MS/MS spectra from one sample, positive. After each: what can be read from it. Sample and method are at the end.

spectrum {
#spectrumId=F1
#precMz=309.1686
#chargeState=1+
291.1964 | 100%
88.0223 | 60%
81.0706 | 56% [C6H9+]
309.1693 | 56% [C17H25O5+ (precursor)]
107.0860 | 53% [C8H11+]
273.1854 | 51%
123.0806 | 51% [C8H11O+]
119.0859 | 49% [C9H11+]
93.0706 | 49% [C7H9+]
109.0652 | 47% [C7H9O+]
121.1013 | 44% [C9H13+]
145.1014 | 43% [C11H13+]
133.1014 | 43% [C10H13+]
95.0860 | 42% [C7H11+]
}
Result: Tentative composition C17H25O5+. A better scan would help confirm this. Elutes at 4.6 min.

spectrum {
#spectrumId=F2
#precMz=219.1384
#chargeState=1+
201.0911 | 100%
135.0442 | 86% [C8H7O2+ loss of C6H12]
219.1365 | 69% [C14H19O2+ (precursor)]
145.1013 | 48% [C11H13+ loss of C3H6O2]
175.0755 | 35% [C11H11O2+ loss of C3H8]
147.0805 | 35% [C10H11O+ loss of C4H8O]
173.0965 | 30% [C12H13O+ loss of C2H6O]
119.0859 | 28% [C9H11+]
201.1277 | 26% [C14H17O+ loss of H2O]
159.1170 | 26% [C12H15+ loss of C2H4O2]
105.0703 | 25% [C8H9+]
191.1067 | 22% [C12H15O2+ loss of C2H4]
121.0651 | 22% [C8H9O+ loss of C6H10O]
131.0860 | 22% [C10H11+ loss of C4H8O2]
}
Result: Composition C14H19O2+; not identified further. Elutes at 4.6 min.

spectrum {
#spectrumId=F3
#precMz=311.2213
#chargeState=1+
293.2111 | 100%
139.1119 | 43% [C9H15O+]
151.1120 | 38% [C10H15O+]
109.1016 | 36% [C8H13+]
275.2007 | 31% [C18H27O2+ loss of 2 H2O]
95.0861 | 29% [C7H11+]
99.0810 | 25% [C6H11O+]
93.0705 | 22% [C7H9+]
155.1068 | 20% [C9H15O2+]
81.0706 | 18% [C6H9+]
119.0859 | 17% [C9H11+]
177.1276 | 17% [C12H17O+]
107.0860 | 16% [C8H11+]
133.1014 | 15% [C10H13+]
}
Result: Composition C18H31O4+; not identified further. Elutes at 4.6 min.

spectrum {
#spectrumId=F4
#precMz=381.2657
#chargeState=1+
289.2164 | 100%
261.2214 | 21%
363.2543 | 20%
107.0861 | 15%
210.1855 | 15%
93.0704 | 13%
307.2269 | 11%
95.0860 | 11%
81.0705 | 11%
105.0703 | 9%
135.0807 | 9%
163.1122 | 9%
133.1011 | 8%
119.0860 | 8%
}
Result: Small ions: 163.1122 C11H15O+, 135.0807 C9H11O+, 119.0860 C9H11+, 107.0861 C8H11+, 105.0703 C8H9+, 95.0860 C7H11+, 93.0704 C7H9+, 81.0705 C6H9+. Ranked ion formulas (unconfirmed): C23H33N4O+, score 0.47. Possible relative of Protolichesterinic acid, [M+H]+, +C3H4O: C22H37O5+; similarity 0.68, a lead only. Elutes at 4.6 min.

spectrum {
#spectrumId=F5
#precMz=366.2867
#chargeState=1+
157.1225 | 100% [C9H17O2+]
115.0758 | 38% [C6H11O2+]
99.0810 | 36% [C6H11O+]
349.2603 | 20% [C18H37O6+ loss of NH3]
117.0915 | 16% [C6H13O2+]
81.0705 | 15% [C6H9+]
101.0967 | 9% [C6H13O+]
97.0653 | 9% [C6H9O+]
93.0706 | 7% [C7H9+]
175.1332 | 7% [C9H19O3+]
331.1921 | 7%
349.1659 | 6%
215.1630 | 5%
349.2030 | 4%
}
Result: Ion C18H40NO6+, likely [M+NH4]+ of C18H36O6; structure open. Elutes at 4.8 min.
Possible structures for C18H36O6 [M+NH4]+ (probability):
CC1COC(C)COC(C)COC(C)COC(C)COC(C)CO1 (7%)
1,5,9,13,17,21-hexaoxacyclotetracosane, C1COCCCOCCCOCCCOCCCOCCCOC1 (4%)
C=CCOCC(C)OCC(C)OCC(C)OCC(C)OCC(C)O (4%)
other (85%)

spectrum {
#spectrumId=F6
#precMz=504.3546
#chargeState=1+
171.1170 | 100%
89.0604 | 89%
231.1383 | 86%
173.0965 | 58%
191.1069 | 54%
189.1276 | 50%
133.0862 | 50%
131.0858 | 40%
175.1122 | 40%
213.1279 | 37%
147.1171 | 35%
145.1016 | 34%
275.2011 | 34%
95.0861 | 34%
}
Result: Small ions: 171.1170 C13H15+, 147.1171 C11H15+, 145.1016 C11H13+, 133.0862 C6H13O3+, 131.0858 C10H11+, 95.0861 C7H11+, 89.0604 C4H9O2+. Often a marker: 133.0862 (polyethylene glycol unit), 89.0604 (polyethylene glycol unit); isomers are possible. Ranked ion formulas (unconfirmed): C26H50NO8+, score 0.46. Elutes at 4.9 min.

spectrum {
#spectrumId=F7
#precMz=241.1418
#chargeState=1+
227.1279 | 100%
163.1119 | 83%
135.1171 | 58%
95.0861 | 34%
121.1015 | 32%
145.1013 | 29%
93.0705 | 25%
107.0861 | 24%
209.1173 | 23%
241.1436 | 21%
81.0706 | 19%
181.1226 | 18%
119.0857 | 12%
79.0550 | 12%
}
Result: Neutral losses: CH4O to 209.1173. Small ions: 135.1171 C10H15+, 121.1015 C9H13+, 119.0857 C9H11+. Elutes at 4.9 min.

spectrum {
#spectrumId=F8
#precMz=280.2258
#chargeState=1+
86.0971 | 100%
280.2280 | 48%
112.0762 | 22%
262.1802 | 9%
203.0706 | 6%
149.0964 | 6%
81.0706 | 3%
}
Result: Small ions: 149.0964 C10H13O+, 112.0762 C6H10NO+, 86.0971 C5H12N+. Often a marker: 86.0971 (leucine or isoleucine immonium); isomers are possible. Elutes at 4.9 min.

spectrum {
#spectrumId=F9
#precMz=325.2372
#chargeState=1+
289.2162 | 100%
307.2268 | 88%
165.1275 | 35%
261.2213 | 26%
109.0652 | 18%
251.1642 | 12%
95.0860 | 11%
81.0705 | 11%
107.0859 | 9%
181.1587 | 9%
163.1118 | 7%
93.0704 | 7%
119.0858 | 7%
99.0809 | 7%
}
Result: Ion C19H33O4+, likely [M+H]+ of C19H32O4; structure open. Elutes at 4.9 min.

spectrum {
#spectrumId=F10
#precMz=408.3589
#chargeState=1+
225.1964 | 100% [C13H25N2O+]
184.1699 | 40% [C11H22NO+]
100.1126 | 14% [C6H14N+]
200.1647 | 7% [C11H22NO2+]
}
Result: Tentative composition C24H46N3O2+. Elutes at 4.9 min.
Possible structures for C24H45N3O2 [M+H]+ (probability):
CC(C)CCC1CCN(C(=O)C(CC(C)C)N2CCNC(CC(C)C)C2=O)CC1 (19%)
other (81%)

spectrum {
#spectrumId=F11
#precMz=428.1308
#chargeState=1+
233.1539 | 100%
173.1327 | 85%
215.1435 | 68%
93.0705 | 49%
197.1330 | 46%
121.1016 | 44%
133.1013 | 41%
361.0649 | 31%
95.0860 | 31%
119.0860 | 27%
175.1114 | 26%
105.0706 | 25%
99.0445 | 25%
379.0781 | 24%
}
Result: Ranked ion formulas (unconfirmed): C17H22N3O10+, score 0.67. If right, neutral C17H21N3O10, [M+H]+. Assuming C17H22N3O10+: main product ions: 379.0781 C16H15N2O9+, 233.1539 C15H21O2+, 215.1435 C15H19O+, 197.1330 C15H17+, 173.1327 C13H17+, 133.1013 C10H13+, 121.1016 C9H13+, 119.0860 C9H11+, 105.0706 C8H9+, 99.0445 C5H7O2+, 95.0860 C7H11+, 93.0705 C7H9+. Elutes at 4.9 min.

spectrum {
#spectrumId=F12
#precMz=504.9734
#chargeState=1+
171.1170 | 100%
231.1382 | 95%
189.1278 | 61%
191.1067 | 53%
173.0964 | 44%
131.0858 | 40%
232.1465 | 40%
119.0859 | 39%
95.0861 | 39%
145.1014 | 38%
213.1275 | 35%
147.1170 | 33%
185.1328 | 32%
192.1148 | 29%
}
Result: Small ions: 171.1170 C13H15+, 147.1170 C11H15+, 145.1014 C11H13+, 131.0858 C10H11+, 119.0859 C9H11+, 95.0861 C7H11+. Elutes at 5.0 min.

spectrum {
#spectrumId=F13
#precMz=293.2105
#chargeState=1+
130.1593 | 100%
163.1120 | 79% [C11H15O+]
275.2007 | 69% [C18H27O2+ loss of H2O]
107.0496 | 69% [C7H7O+]
177.1277 | 44% [C12H17O+]
93.0705 | 43% [C7H9+]
161.0962 | 35% [C11H13O+]
151.1120 | 34% [C10H15O+]
95.0862 | 32% [C7H11+]
159.1169 | 31% [C12H15+]
229.1953 | 30% [C17H25+ loss of CH2O2 + H2O]
133.1014 | 29% [C10H13+]
79.0549 | 28% [C6H7+]
95.0498 | 27% [C6H7O+]
}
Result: Composition C18H29O3+; not identified further. Elutes at 5.0 min.

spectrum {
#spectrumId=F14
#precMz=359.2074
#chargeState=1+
129.0186 | 100% [C5H5O4+]
157.0134 | 84% [C6H5O5+]
139.0029 | 51%
185.0812 | 48% [C9H13O4+]
91.0549 | 32% [C7H7+]
341.2010 | 15%
92.0582 | 13%
81.0707 | 12% [C6H9+]
133.1012 | 12% [C10H13+]
93.0706 | 12% [C7H9+]
213.0756 | 11%
95.0862 | 11% [C7H11+]
183.0654 | 10% [C9H11O4+]
119.0861 | 9% [C9H11+]
}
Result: Ion C18H31O7+, likely [M+H]+ of C18H30O7; structure open. Elutes at 5.1 min.

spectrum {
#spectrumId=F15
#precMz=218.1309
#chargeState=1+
218.1312 | 100% [C11H21ClNO+ (precursor)]
119.0496 | 41%
162.0682 | 26% [C7H13ClNO+ loss of C4H8]
146.0733 | 21% [C7H13ClN+ loss of C4H8O]
164.1072 | 12%
164.1436 | 9% [C11H18N+ loss of H3ClO]
144.0578 | 8% [C7H11ClN+ loss of C4H10O]
106.0059 | 7% [C3H5ClNO+]
90.0111 | 6% [C3H5ClN+]
176.0836 | 5% [C8H15ClNO+ loss of C3H6]
104.0268 | 3% [C4H7ClN+]
86.0972 | 2% [C5H12N+]
108.0816 | 2% [C7H10N+]
146.0967 | 2%
}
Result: Ion C11H21ClNO+, likely [M+H]+ of C11H20ClNO; structure open. Elutes at 5.2 min.
Possible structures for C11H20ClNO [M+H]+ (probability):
CCCCN(C=C(Cl)C=O)CCCC (in silico) (16%)
other (84%)

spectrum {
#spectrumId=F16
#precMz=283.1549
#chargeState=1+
223.1328 | 100%
191.1070 | 48% [C12H15O2+ loss of C3H8O3]
241.1438 | 44% [C13H21O4+ loss of C2H2O]
233.1536 | 26%
99.0446 | 26% [C5H7O2+]
85.0655 | 22% [C5H9O+]
173.1324 | 22% [C13H17+]
215.1436 | 19%
197.1327 | 19%
175.1119 | 19% [C12H15O+]
209.1167 | 18%
95.0862 | 18% [C7H11+]
149.0602 | 18% [C9H9O2+]
219.1020 | 17% [C13H15O3+ loss of C2H8O2]
}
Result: Ion C15H23O5+, likely [M+H]+ of C15H22O5; structure open. Elutes at 5.2 min.

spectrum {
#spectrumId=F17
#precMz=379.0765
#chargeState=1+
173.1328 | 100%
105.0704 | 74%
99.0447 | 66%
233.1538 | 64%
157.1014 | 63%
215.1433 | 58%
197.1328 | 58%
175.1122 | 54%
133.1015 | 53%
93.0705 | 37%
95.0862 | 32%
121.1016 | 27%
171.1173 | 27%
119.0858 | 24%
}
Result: Small ions: 173.1328 C13H17+, 171.1173 C13H15+, 157.1014 C12H13+, 133.1015 C10H13+, 121.1016 C9H13+, 119.0858 C9H11+, 105.0704 C8H9+, 99.0447 C5H7O2+, 95.0862 C7H11+, 93.0705 C7H9+. Ranked ion formulas (unconfirmed): C16H20BrN4O2+, score 0.47. Elutes at 5.2 min.

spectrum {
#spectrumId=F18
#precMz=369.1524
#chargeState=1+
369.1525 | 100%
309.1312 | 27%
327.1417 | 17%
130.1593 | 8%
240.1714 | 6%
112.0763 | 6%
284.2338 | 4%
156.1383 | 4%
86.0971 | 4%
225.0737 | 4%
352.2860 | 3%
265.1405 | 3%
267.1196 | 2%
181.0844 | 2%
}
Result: Neutral losses: C2H4O2 to 309.1312. Small ions: 130.1593 C8H20N+, 112.0763 C6H10NO+, 86.0971 C5H12N+. Often a marker: 86.0971 (leucine or isoleucine immonium); isomers are possible. Elutes at 5.2 min.

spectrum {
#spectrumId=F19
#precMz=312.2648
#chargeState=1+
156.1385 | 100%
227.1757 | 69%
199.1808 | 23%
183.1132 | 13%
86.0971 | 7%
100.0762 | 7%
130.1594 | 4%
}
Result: Ranked ion formulas (unconfirmed): C17H34N3O2+, score 0.51. Assuming C17H34N3O2+: assigned ions: 227.1757 C12H23N2O2+, 199.1808 C11H23N2O+, 183.1132 C9H15N2O2+, 156.1385 C9H18NO+, 130.1594 C8H20N+, 100.0762 C5H10NO+, 86.0971 C5H12N+. Elutes at 5.4 min.

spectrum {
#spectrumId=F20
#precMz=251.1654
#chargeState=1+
251.1648 | 100% [C15H23O3+ (precursor)]
195.1019 | 82% [C11H15O3+ loss of C4H8]
139.0392 | 17% [C7H7O3+]
219.1018 | 5%
233.1538 | 3%
177.0911 | 3%
}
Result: [M+H]+ of C15H22O3; best candidate, uncertain: 3,5-Di-Tert-Butyl-4-Hydroxybenzoic Acid, CC(C)(C)c1cc(C(=O)O)cc(C(C)(C)C)c1O. Likely class: Benzene and substituted derivatives. Elutes at 5.4 min.
Possible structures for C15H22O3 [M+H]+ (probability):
3,5-Di-Tert-Butyl-4-Hydroxybenzoic Acid, CC(C)(C)c1cc(C(=O)O)cc(C(C)(C)C)c1O (56%)
other (44%)

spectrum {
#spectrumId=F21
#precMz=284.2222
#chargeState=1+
252.1962 | 100% [C15H26NO2+ loss of CH4O]
86.0971 | 61% [C5H12N+]
159.1171 | 40%
284.2224 | 36% [C16H30NO3+ (precursor)]
84.0815 | 29% [C5H10N+]
224.2010 | 11% [C14H26NO+ loss of C2H4O2]
157.1013 | 11%
199.1486 | 11% [C15H19+ loss of CH11NO3]
81.0706 | 11% [C6H9+]
107.0862 | 11% [C8H11+]
217.1586 | 9% [C15H21O+ loss of CH9NO2]
112.0762 | 8% [C6H10NO+]
121.1016 | 8% [C9H13+]
109.1016 | 7% [C8H13+]
}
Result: Ion C16H30NO3+, likely [M+H]+ of C16H29NO3; structure open. Elutes at 5.4 min.
Possible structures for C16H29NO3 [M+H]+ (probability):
O=C(O)CCCCCCCCCC(=O)N1CCCCC1 (in silico) (16%)
other (84%)

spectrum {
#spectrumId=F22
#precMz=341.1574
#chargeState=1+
341.1574 | 100% [C15H26NaO7+ (precursor)]
93.0705 | 18% [C7H9+]
133.1015 | 17% [C10H13+]
151.1119 | 14% [C10H15O+]
99.0446 | 14% [C5H7O2+]
305.2113 | 9%
285.0951 | 7% [C11H18NaO7+ loss of C4H8]
95.0861 | 6% [C7H11+]
81.0706 | 6% [C6H9+]
169.1223 | 6% [C10H17O2+]
97.0654 | 5% [C6H9O+]
165.1276 | 5% [C11H17O+]
277.2169 | 4%
107.0859 | 4% [C8H11+]
}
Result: Ion C15H26NaO7+, likely [M+Na]+ of C15H26O7; structure open. Likely class: Carboxylic acids and derivatives. This ion alone may not settle the call. Elutes at 5.5 min.

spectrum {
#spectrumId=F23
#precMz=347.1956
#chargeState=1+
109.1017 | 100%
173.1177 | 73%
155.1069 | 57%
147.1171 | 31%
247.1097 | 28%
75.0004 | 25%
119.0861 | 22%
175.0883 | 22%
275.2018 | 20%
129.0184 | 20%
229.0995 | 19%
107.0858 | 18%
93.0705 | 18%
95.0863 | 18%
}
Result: Small ions: 147.1171 C11H15+, 119.0861 C9H11+, 109.1017 C8H13+, 107.0858 C8H11+, 95.0863 C7H11+, 93.0705 C7H9+. Ranked ion formulas (unconfirmed): C19H27N2O4+, score 0.08. Elutes at 5.5 min.

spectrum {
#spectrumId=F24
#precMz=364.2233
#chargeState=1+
93.0706 | 100% [C7H9+]
133.1012 | 92% [C10H13+]
247.1102 | 83% [C12H20ClO3+]
189.1127 | 71% [C9H17O4+]
125.0962 | 69% [C8H13O+]
97.1017 | 66% [C7H13+]
173.1177 | 60% [C9H17O3+]
155.1070 | 52% [C9H15O2+]
229.0986 | 48%
109.1019 | 47% [C8H13+]
275.2004 | 45%
147.1172 | 45% [C11H15+]
151.1118 | 44% [C10H15O+]
81.0708 | 44% [C6H9+]
}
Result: Tentative composition C18H35ClNO4+. Elutes at 5.5 min.

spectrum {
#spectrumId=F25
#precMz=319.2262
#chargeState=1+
129.0186 | 100%
301.2172 | 70% [C20H29O2+ loss of H2O]
319.2284 | 47% [C20H31O3+ (precursor)]
107.0861 | 39% [C8H11+]
81.0706 | 37% [C6H9+]
95.0862 | 36% [C7H11+]
119.0858 | 36% [C9H11+]
185.0811 | 36%
145.1015 | 35% [C11H13+]
283.2052 | 35%
109.0654 | 34% [C7H9O+]
133.1016 | 34% [C10H13+]
301.1807 | 33%
93.0705 | 32% [C7H9+]
}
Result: Composition C20H31O3+; not identified further. Elutes at 5.5 min.

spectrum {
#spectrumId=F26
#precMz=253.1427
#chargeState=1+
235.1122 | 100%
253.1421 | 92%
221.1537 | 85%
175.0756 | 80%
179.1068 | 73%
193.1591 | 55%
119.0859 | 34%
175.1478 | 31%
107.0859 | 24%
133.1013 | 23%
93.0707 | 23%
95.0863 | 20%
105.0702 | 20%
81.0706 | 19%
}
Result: Tentative composition C12H22NaO4+. Elutes at 5.5 min.

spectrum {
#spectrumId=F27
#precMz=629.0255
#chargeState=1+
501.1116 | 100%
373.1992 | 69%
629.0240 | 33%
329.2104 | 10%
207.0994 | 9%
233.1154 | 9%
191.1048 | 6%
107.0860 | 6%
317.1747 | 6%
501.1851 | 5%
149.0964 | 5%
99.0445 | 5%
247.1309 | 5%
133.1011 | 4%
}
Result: Small ions: 107.0860 C8H11+, 99.0445 C5H7O2+. Elutes at 5.5 min.

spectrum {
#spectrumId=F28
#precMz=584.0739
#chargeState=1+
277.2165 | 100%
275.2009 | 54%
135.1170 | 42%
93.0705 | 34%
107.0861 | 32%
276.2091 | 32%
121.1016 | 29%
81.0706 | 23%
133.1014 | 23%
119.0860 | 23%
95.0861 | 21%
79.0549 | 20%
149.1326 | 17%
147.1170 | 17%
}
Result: Small ions: 149.1326 C11H17+, 147.1170 C11H15+, 135.1170 C10H15+, 133.1014 C10H13+, 121.1016 C9H13+, 119.0860 C9H11+, 107.0861 C8H11+, 95.0861 C7H11+, 93.0705 C7H9+, 81.0706 C6H9+, 79.0549 C6H7+. Elutes at 5.6 min.

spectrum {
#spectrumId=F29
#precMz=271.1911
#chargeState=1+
99.0446 | 100% [C5H7O2+]
239.1644 | 43% [C14H23O3+ loss of CH4O]
179.1437 | 29% [C12H19O+ loss of C3H8O3]
121.1016 | 25% [C9H13+]
161.1329 | 21% [C12H17+]
81.0707 | 21% [C6H9+]
111.0807 | 19% [C7H11O+]
93.0707 | 17% [C7H9+]
147.1175 | 16% [C11H15+]
207.1386 | 15% [C13H19O2+ loss of C2H8O2]
95.0862 | 14% [C7H11+]
119.0860 | 14% [C9H11+]
83.0863 | 14% [C6H11+]
105.0706 | 14% [C8H9+]
}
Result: Ion C15H27O4+, likely [M+H]+ of C15H26O4; structure open. Elutes at 5.6 min.

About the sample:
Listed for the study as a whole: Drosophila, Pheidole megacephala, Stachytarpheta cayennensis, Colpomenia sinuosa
Instrument: Q Exactive
Latitude and longitude as deposited: 21.64 N, 158.07 W
Method: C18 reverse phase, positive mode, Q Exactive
Material: seawater dissolved organic matter
Extract: methanol (100%)
Data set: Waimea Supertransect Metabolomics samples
